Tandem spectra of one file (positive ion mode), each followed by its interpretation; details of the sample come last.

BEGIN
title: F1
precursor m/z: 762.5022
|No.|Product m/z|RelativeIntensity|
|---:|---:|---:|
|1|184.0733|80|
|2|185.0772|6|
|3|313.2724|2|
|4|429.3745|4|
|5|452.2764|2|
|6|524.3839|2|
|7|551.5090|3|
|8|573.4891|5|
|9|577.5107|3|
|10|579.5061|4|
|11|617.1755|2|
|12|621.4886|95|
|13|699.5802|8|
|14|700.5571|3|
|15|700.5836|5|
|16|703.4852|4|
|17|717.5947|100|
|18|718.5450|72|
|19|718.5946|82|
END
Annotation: Tentative composition C43H73NO8P+. A better scan would help confirm this. Retention time: 5.7 min.

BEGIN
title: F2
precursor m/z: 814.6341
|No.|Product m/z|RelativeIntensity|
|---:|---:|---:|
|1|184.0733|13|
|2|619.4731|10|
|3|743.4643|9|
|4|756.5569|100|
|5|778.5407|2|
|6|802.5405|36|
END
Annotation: C46H89NO8P+; most likely C46H88NO8P as [M+H]+. No structure assigned. Class: Glycerophospholipids. Confidence 0.80. Retention time: 5.7 min.
Peaks: m/z 756.5569 C42H79NO8P+ (loss of C4H10) | m/z 619.4731 C34H68O7P+ | m/z 184.0733 C5H15NO4P+

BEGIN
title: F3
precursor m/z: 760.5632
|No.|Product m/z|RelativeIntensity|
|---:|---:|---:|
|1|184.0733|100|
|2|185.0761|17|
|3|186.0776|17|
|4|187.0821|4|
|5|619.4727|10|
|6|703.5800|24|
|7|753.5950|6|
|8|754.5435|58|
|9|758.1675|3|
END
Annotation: Tentative composition C45H79NO6P+. Retention time: 5.8 min.

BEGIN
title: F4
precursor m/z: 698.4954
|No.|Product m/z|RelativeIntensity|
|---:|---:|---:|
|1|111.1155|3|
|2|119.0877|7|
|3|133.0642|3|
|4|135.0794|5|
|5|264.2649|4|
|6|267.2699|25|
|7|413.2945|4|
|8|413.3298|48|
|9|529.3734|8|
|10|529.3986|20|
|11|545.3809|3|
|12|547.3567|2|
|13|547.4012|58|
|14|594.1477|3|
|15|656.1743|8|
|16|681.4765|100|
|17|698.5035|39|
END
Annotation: Tentative composition C42H68NO7+. Confidence 0.64. Retention time: 5.8 min.
Peaks: m/z 698.5035 C42H68NO7+ precursor | m/z 681.4765 C42H65O7+ (loss of NH3) | m/z 547.4012 C33H55O6+ | m/z 267.2699 C18H35O+

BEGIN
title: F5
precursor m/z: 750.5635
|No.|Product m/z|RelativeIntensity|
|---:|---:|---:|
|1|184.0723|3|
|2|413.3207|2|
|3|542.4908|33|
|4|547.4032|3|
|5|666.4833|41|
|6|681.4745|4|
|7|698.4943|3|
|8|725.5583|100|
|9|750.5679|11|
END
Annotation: Formula candidates: C40H81NO9P+, score 0.43. Retention time: 5.8 min.

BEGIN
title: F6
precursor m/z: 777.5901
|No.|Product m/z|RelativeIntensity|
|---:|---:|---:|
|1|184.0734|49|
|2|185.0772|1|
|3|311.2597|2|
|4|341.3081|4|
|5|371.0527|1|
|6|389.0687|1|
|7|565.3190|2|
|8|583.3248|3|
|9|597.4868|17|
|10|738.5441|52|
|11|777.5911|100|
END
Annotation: Tentative composition C45H82N2O6P+. Retention time: 5.9 min.

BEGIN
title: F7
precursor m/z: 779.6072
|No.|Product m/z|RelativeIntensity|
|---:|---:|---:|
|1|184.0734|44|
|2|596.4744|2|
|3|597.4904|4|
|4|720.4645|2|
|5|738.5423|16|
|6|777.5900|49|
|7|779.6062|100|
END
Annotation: Tentative composition C45H84N2O6P+. Retention time: 5.9 min.

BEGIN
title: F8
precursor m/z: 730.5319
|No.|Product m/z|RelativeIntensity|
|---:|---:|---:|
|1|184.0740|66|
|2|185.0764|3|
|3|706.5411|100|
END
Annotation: Tentative composition C40H75NO8P+. What was isolated is the M+2 isotope of that ion. Retention time: 5.9 min.

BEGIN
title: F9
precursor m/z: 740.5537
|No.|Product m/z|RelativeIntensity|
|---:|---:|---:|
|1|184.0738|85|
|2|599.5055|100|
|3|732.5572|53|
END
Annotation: Tentative composition C42H79NO7P+. Class: Glycerophospholipids. Confidence 0.82. Retention time: 6.0 min.
Peaks: m/z 599.5055 C39H67O4+ | m/z 184.0738 C5H15NO4P+

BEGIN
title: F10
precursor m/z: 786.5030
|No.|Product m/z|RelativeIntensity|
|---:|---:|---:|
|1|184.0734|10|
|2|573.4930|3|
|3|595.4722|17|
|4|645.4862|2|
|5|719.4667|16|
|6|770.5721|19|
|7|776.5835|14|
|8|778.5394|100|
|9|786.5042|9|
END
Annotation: The ion is C43H74NNaO8P+. Another ion of the same compound would help confirm this. Much of the strong signal is not assigned to this ion. Retention time: 6.0 min.

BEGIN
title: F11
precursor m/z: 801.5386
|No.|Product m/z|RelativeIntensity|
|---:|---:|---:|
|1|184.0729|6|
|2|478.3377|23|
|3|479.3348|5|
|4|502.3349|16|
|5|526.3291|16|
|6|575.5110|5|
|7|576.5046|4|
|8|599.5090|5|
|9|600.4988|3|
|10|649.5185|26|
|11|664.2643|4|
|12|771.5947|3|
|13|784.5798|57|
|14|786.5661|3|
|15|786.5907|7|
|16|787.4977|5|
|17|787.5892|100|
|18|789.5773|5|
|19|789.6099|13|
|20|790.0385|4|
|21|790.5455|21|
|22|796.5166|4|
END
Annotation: Tentative composition C42H78N2O10P+. Much of the strong signal is not assigned to this ion. Retention time: 6.2 min.

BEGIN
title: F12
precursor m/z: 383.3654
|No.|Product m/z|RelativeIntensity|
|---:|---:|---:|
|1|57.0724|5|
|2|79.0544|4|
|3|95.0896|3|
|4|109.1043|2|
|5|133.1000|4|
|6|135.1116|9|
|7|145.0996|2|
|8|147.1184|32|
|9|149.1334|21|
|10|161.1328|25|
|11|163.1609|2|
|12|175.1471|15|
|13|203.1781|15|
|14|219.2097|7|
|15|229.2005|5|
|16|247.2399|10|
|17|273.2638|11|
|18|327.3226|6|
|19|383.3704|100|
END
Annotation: Tentative composition C28H47+. A better scan would help confirm this. Retention time: 6.3 min.

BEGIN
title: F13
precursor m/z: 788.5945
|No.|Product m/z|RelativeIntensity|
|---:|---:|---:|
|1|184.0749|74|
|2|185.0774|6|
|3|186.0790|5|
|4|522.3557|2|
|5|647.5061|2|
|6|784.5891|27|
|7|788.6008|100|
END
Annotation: Tentative composition C47H83NO6P+. Another ion of the same compound would help confirm this. Confidence 0.79. Retention time: 6.4 min.

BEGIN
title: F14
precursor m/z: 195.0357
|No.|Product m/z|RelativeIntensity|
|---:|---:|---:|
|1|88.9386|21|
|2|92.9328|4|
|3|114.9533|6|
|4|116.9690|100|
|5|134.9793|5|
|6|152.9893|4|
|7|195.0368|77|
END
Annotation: Reads as inorganic or metal-containing ion. Confidence 0.80. Retention time: 6.4 min.

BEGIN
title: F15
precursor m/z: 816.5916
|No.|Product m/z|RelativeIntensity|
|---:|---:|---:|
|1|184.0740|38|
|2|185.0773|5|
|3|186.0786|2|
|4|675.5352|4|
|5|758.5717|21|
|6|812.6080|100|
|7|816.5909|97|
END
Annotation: Tentative composition C48H83NO7P+. The call may need more than this one scan. Retention time: 6.5 min.

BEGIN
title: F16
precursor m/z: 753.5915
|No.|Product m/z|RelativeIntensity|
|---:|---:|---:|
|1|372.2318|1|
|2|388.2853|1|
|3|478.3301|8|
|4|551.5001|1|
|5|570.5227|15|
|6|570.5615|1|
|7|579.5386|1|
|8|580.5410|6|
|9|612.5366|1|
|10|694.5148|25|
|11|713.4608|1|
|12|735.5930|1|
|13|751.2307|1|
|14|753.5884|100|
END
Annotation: C41H83N2NaO6P+; most likely C41H83N2O6P as [M+Na]+. No structure assigned. Class: Sphingolipids. Confidence 0.84. Retention time: 6.5 min.
Peaks: m/z 753.5884 C41H83N2NaO6P+ precursor | m/z 694.5148 C38H74NNaO6P+ (loss of C3H9N)

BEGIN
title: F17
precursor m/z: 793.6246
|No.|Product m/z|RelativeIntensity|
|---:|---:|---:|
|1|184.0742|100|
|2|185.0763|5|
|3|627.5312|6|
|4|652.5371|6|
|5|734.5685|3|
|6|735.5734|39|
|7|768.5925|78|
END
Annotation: Tentatively the lipid SM 41:5;O2 (C46H85N2O6P, [M+H]+). Confidence 0.61. Retention time: 6.6 min.
Peaks: m/z 735.5734 C44H80O6P+ (loss of C2H6N2) | m/z 184.0742 C5H15NO4P+

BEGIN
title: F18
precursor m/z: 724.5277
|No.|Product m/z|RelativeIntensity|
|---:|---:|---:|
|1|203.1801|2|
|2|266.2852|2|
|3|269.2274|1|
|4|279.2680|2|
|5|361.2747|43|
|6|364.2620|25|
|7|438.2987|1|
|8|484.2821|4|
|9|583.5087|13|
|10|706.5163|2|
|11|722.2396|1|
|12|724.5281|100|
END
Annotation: Tentatively the lipid PE O-36:5 (C41H74NO7P, [M+H]+). Confidence 0.59. Retention time: 6.6 min.
Peaks: m/z 724.5281 C41H75NO7P+ precursor | m/z 706.5163 C41H73NO6P+ (loss of H2O) | m/z 583.5087 C39H67O3+ | m/z 484.2821 C25H43NO6P+ | m/z 361.2747 C23H37O3+ | m/z 279.2680 C19H35O+ | m/z 266.2852 C18H36N+ | m/z 203.1801 C15H23+

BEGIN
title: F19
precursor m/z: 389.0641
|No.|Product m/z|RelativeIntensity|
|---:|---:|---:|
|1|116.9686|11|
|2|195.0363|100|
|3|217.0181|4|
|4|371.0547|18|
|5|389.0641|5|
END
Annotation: The ion at 195.0363 would be the monomer if this is a proton-bound dimer. Losses from the precursor: H2O to 371.0547. Retention time: 7.0 min.

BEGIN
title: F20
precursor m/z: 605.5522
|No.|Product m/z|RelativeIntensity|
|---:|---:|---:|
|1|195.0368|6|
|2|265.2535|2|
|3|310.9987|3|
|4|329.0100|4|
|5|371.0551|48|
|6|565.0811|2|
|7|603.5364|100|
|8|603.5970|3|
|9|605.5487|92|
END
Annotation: Tentative composition C39H73O4+. Retention time: 7.0 min.

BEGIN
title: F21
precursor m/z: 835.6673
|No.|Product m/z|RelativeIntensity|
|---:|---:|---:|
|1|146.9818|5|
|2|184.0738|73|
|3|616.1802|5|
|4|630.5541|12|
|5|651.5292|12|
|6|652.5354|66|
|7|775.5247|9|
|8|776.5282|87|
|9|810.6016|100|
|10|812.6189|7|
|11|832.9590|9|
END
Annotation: Tentative composition C47H93N2NaO6P+. The call may need more than this one scan. Retention time: 7.0 min.

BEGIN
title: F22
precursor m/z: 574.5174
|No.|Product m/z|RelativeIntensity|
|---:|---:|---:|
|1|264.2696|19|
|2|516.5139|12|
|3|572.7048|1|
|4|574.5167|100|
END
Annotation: C35H69NNaO3+; most likely C35H69NO3 as [M+Na]+. No structure assigned. Class: Sphingolipids. Confidence 0.98. Retention time: 7.1 min.
Peaks: m/z 574.5167 C35H69NNaO3+ precursor | m/z 264.2696 C18H34N+

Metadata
Species: Mus musculus
Material: plasma
Method: QTOF positive mode
Time: 10.1 months of age
Treatment: Mediterranean diet (maternal)
Title: Metabolomics Workbench ST000779 - GNPS - Lipidomics pilot project for mice exposure to bisphenol A and high fat diets
MassIVE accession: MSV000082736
